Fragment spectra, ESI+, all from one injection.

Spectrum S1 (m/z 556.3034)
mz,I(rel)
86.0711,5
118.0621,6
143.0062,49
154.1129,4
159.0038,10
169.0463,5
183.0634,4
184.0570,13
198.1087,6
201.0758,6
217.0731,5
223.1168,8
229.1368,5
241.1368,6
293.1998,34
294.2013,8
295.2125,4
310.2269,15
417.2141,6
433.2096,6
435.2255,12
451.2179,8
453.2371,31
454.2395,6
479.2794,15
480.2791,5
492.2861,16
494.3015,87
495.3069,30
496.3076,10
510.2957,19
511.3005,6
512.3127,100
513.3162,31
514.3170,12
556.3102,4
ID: Neutral losses: CO2 to 512.3127, CH2O2 to 510.2957, CH2O2 + H2O to 492.2861. Ranked ion formulas (unconfirmed): C30H42N3O7+, score 0.33. tR 226 s.

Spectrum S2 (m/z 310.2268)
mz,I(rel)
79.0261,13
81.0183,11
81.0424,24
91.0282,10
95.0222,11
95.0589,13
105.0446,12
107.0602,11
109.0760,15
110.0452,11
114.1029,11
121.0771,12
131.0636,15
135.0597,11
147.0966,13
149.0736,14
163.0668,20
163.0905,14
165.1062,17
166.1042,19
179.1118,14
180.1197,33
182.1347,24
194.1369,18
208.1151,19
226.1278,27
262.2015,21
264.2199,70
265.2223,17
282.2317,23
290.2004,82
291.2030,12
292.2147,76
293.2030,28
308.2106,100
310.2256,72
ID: Neutral losses: H2O to 292.2147, CO to 282.2317, CH2O2 to 264.2199. Fragments with one fitting formula: 109.0760 C6H9N2+, 107.0602 C6H7N2+, 105.0446 C6H5N2+. tR 214 s.

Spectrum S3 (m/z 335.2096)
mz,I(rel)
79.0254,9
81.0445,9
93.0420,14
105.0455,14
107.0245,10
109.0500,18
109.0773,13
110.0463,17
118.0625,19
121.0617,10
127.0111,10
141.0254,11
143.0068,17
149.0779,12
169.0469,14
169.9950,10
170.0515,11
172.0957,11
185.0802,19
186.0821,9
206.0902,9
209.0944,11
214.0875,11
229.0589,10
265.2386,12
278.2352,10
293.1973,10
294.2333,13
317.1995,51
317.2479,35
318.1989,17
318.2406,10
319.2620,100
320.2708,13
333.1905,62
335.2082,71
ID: Neutral losses: H2O to 317.1995. Fragments with one fitting formula: 81.0445 C4H5N2+. tR 250 s.

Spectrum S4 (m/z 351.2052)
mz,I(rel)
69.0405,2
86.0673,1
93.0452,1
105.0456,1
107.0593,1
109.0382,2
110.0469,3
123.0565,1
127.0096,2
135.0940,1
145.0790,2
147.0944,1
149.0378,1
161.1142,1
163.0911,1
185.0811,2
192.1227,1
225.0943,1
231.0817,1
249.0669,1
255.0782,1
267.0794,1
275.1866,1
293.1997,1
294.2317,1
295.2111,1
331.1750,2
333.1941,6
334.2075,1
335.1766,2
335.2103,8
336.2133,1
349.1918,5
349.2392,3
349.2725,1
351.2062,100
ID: Neutral losses: H2O to 333.1941. Fragments with one fitting formula: 93.0452 C5H5N2+. Ranked ion formulas (unconfirmed): C14H31N4O4S+, score 0.09. tR 246 s.

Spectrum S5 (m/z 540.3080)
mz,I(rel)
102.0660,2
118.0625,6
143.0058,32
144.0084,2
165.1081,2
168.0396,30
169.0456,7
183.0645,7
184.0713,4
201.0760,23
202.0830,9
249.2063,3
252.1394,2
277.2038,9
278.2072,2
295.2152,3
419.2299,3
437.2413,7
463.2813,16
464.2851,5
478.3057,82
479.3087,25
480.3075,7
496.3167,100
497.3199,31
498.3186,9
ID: Neutral losses: CO2 to 496.3167. Fragments with one fitting formula: 168.0396 C6H6N3O3+. tR 233 s.

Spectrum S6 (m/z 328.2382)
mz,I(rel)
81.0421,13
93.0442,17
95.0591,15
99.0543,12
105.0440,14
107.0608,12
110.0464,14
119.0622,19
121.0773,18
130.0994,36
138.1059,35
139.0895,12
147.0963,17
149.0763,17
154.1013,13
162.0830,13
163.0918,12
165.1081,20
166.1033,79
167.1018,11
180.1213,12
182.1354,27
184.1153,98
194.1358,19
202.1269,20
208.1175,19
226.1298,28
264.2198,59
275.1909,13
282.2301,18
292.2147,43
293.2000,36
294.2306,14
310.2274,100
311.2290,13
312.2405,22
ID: Neutral losses: H2O to 310.2274. Fragments with one fitting formula: 107.0608 C6H7N2+, 105.0440 C6H5N2+, 93.0442 C5H5N2+. tR 216 s.

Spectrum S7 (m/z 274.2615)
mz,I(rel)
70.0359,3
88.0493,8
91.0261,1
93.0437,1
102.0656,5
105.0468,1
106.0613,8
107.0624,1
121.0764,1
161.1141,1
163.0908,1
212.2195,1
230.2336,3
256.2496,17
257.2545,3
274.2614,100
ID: Neutral losses: H2O to 256.2496. Fragments with one fitting formula: 102.0656 C3H8N3O+. tR 252 s.

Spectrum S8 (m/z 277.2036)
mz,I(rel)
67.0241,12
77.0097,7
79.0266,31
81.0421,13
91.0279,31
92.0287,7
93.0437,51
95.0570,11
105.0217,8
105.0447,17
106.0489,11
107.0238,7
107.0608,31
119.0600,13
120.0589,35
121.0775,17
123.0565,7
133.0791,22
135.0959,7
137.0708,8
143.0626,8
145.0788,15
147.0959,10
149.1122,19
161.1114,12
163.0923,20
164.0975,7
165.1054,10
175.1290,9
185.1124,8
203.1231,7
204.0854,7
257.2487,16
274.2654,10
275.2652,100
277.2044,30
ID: Fragments with one fitting formula: 119.0600 C7H7N2+, 107.0608 C6H7N2+, 105.0447 C6H5N2+. tR 251 s.

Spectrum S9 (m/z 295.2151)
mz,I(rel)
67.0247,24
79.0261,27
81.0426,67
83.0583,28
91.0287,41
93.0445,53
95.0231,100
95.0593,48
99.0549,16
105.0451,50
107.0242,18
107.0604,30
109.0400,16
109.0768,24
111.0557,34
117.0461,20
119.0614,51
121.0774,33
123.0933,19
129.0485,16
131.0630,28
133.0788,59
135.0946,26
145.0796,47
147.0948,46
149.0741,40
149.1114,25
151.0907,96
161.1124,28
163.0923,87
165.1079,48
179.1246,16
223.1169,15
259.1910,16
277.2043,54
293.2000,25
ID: Neutral losses: H2O to 277.2043. Fragments with one fitting formula: 111.0557 C5H7N2O+, 109.0768 C6H9N2+, 109.0400 C5H5N2O+, 107.0604 C6H7N2+, 105.0451 C6H5N2+, 95.0231 C4H3N2O+, 93.0445 C5H5N2+, 91.0287 C5H3N2+. tR 253 s.

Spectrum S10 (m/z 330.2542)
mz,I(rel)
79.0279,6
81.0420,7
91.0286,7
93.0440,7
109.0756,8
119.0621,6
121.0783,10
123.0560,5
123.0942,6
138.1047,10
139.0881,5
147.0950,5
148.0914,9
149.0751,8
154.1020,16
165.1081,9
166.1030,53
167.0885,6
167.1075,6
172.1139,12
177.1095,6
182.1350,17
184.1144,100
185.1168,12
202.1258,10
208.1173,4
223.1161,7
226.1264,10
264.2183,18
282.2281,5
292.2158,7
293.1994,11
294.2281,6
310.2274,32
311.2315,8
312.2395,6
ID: Fragments with one fitting formula: 109.0756 C6H9N2+, 93.0440 C5H5N2+, 91.0286 C5H3N2+. tR 221 s.

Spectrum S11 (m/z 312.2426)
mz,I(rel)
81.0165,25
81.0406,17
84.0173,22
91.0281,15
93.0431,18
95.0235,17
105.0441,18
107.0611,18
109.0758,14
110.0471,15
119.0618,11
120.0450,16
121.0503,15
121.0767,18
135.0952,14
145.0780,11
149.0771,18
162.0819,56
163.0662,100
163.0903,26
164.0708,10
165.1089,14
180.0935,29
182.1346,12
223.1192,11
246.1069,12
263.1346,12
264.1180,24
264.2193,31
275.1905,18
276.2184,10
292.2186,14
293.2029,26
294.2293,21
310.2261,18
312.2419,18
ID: Fragments with one fitting formula: 109.0758 C6H9N2+, 105.0441 C6H5N2+, 95.0235 C4H3N2O+. tR 222 s.

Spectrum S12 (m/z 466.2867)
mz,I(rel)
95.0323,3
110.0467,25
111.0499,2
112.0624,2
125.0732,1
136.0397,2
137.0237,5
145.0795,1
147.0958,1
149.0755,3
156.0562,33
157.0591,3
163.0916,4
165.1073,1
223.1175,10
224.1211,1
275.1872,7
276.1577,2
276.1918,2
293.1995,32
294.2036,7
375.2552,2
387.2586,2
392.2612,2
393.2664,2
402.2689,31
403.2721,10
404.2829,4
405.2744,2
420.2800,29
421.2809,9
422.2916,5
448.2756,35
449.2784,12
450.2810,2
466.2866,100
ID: Neutral losses: H2O to 448.2756, CH2O2 to 420.2800, CH2O2 + H2O to 402.2689. tR 218 s.

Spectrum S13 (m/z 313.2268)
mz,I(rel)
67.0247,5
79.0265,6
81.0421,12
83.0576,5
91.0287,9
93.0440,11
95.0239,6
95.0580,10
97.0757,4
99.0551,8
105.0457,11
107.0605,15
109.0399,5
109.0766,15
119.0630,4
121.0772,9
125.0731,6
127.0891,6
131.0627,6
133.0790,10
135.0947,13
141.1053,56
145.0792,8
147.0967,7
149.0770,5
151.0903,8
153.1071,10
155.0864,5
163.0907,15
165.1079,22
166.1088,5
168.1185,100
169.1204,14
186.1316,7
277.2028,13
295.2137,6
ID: Fragments with one fitting formula: 109.0766 C6H9N2+, 107.0605 C6H7N2+, 99.0551 C4H7N2O+, 95.0239 C4H3N2O+, 93.0440 C5H5N2+, 91.0287 C5H3N2+. tR 247 s.

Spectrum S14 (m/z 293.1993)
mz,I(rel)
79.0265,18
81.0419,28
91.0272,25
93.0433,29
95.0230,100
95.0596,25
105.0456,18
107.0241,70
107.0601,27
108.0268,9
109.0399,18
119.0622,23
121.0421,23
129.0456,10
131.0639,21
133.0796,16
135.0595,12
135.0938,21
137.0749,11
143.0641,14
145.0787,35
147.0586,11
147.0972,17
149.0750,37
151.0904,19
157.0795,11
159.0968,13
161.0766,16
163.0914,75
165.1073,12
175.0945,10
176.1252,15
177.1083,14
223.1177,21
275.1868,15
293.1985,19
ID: Fragments with one fitting formula: 109.0399 C5H5N2O+, 107.0601 C6H7N2+, 95.0596 C5H7N2+. tR 246 s.

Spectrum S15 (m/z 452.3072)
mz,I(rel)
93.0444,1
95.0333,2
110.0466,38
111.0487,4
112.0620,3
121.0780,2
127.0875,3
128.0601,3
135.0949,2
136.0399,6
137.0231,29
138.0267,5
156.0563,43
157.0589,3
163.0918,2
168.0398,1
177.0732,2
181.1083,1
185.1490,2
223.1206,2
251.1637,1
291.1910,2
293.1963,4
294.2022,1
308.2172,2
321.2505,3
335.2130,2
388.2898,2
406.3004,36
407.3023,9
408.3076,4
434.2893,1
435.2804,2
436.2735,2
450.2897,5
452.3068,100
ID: Neutral losses: CH2O2 to 406.3004. Fragments with one fitting formula: 127.0875 C6H11N2O+. tR 222 s.

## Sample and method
Organism: Ramariopsis kunzei
Instrument: impact HD
Run details: setting: wild collected, mushroom festival, rural; extract: methanol; material: mushroom fruiting body tissue
Project: Mount Pisgah Mushrooms 2019 Samples
Repository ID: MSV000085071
